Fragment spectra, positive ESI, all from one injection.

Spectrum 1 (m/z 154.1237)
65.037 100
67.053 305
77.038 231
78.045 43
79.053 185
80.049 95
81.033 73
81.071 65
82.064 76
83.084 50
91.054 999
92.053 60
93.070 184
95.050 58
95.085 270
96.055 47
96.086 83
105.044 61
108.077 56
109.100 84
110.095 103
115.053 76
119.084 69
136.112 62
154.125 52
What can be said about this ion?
[M+H-H2O]+ of C9H17NO2; best candidate, uncertain: gabapentin, NCC1(CC(=O)O)CCCCC1. Observed at 1.1 min.
Ranked candidates for C9H17NO2 [M+H-H2O]+: gabapentin, NCC1(CC(=O)O)CCCCC1 (65%); not listed (35%)
Peak formulas, by exact mass: 65.037 = C5H5+ (loss of C4H11NO); 67.053 = C5H7+ (loss of C4H9NO); 77.038 = C6H5+ (loss of C3H11NO); 79.053 = C6H7+ (loss of C3H9NO); 80.049 = C5H6N+ (loss of C4H10O); 81.033 = C5H5O+ (loss of C4H11N); 81.071 = C6H9+ (loss of C3H7NO); 82.064 = C5H8N+ (loss of C4H8O); 83.084 = C6H11+ (loss of C3H5NO); 91.054 = C7H7+ (loss of C2H9NO); 93.070 = C7H9+ (loss of C2H7NO); 95.050 = C6H7O+ (loss of C3H9N); 95.085 = C7H11+ (loss of C2H5NO); 109.100 = C8H13+ (loss of CH3NO); 110.095 = C7H12N+ (loss of C2H4O); 119.084 = C9H11+ (loss of H2O + NH3); 136.112 = C9H14N+ (loss of H2O)

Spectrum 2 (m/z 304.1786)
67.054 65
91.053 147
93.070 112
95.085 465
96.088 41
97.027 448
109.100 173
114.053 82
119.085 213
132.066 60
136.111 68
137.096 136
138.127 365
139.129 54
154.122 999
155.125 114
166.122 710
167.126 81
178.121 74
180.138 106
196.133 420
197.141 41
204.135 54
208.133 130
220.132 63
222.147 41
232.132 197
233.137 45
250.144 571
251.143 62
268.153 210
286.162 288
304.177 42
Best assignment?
Ion C14H26NO6+, likely [M+H]+ of C14H25NO6; structure open. Observed at 1.5 min.
Peak formulas, by exact mass: 67.054 = C5H7+; 91.053 = C7H7+; 93.070 = C7H9+; 95.085 = C7H11+; 97.027 = C5H5O2+; 109.100 = C8H13+; 114.053 = C5H8NO2+; 119.085 = C9H11+; 132.066 = C5H10NO3+; 136.111 = C9H14N+; 137.096 = C9H13O+; 138.127 = C9H16N+; 154.122 = C9H16NO+; 166.122 = C10H16NO+; 178.121 = C11H16NO+; 180.138 = C11H18NO+; 196.133 = C11H18NO2+; 208.133 = C12H18NO2+ (loss of C2H8O4); 220.132 = C13H18NO2+ (loss of CH8O4); 222.147 = C13H20NO2+ (loss of CH6O4); 232.132 = C14H18NO2+ (loss of H8O4); 250.144 = C14H20NO3+ (loss of 3 H2O); 268.153 = C14H22NO4+ (loss of 2 H2O); 286.162 = C14H24NO5+ (loss of H2O); 304.177 = C14H26NO6+ precursor

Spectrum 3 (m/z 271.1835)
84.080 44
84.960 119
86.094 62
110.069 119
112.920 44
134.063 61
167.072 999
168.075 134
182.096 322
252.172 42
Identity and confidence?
Likely Doxylamine, CN(C)CCOC(C)(c1ccccc1)c1ccccn1 (C17H22N2O, [M+H]+). Class: Benzene and substituted derivatives. This scan alone may not settle the call. Observed at 2.7 min.
Ranked candidates for C17H22N2O [M+H]+: Doxylamine, CN(C)CCOC(C)(c1ccccc1)c1ccccn1 (84%); not listed (16%)
Peak formulas, by exact mass: 84.080 = C5H10N+; 182.096 = C13H12N+ from *C(C)(c1ccccc1)c1ccccn1

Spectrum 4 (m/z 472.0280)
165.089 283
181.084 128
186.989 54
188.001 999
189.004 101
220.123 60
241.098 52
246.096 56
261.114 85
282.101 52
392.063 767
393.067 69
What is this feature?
[M+Na]+ of C16H14F3N3O5S2; a weak lead is Cc1c(OCC(F)(F)F)ccnc1CSc1nc2ccc(OS(=O)(=O)O)cc2[nH]1 or something close to it. Another ion of the same compound would help confirm this. Observed at 3.5 min.
Peak formulas, by exact mass: 282.101 = C13H14F2N3O2+; 392.063 = C16H14F3N3NaO2S+ (loss of SO3)

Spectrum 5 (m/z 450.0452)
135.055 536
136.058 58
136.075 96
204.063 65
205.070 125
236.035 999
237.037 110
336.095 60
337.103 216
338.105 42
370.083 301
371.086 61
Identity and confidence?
[M+H]+ of C16H14F3N3O5S2; a weak lead is Cc1c(OCC(F)(F)F)ccnc1CSc1nc2ccc(OS(=O)(=O)O)cc2[nH]1 or something close to it. Class: Benzimidazoles. Observed at 3.5 min.
Ranked candidates for C16H14F3N3O5S2 [M+H]+: Cc1c(OCC(F)(F)F)ccnc1CSc1nc2ccc(OS(=O)(=O)O)cc2[nH]1 (39%); Cc1c(OCC(F)(F)F)ccnc1CSc1nc2c(OS(=O)(=O)O)cccc2[nH]1 (29%); not listed (32%)
Peak formulas, by exact mass: 336.095 = C16H13F3N3O2+; 370.083 = C16H15F3N3O2S+ (loss of SO3)

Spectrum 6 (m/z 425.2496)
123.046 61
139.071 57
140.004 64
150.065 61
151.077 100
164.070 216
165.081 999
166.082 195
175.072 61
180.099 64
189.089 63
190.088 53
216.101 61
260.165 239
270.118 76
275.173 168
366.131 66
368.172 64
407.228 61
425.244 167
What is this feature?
Tentative composition C25H33N2O4+. Some main peaks are unassigned, so the spectrum may be mixed. Observed at 4.0 min.

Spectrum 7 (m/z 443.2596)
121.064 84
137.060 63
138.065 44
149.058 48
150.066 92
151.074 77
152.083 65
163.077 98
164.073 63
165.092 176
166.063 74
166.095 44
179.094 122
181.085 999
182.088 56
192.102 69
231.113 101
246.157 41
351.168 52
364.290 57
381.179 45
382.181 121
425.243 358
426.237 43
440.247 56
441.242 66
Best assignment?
Tentative composition C25H35N2O5+. This scan alone may not settle the call. Observed at 4.1 min.
Peak formulas, by exact mass: 121.064 = C8H9O+; 137.060 = C8H9O2+; 149.058 = C9H9O2+; 151.074 = C9H11O2+; 165.092 = C10H13O2+; 166.063 = C12H8N+; 181.085 = C10H13O3+; 192.102 = C11H14NO2+; 381.179 = C22H25N2O4+ (loss of C3H10O); 425.243 = C25H33N2O4+ (loss of H2O)

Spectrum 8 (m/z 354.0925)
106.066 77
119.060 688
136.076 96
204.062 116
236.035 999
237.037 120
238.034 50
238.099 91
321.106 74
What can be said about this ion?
[M+H]+ of C16H14F3N3OS; best candidate, uncertain: Cc1c(OCC(F)(F)F)ccnc1CSc1nc2ccccc2[nH]1. This scan alone may not settle the call. Observed at 4.2 min.
Ranked candidates for C16H14F3N3OS [M+H]+: Cc1c(OCC(F)(F)F)ccnc1CSc1nc2ccccc2[nH]1 (59%); not listed (41%)
Peak formulas, by exact mass: 136.076 = C8H10NO+; 238.099 = C14H12N3O+

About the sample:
Sample origin: Homo sapiens
Mass spectrometer: maXis
Preparation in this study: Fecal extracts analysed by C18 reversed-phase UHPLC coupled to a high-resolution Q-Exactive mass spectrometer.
Sample: material: feces; clinical group: Crohn's disease
Title: IBD Severity Part 2 Human Samples
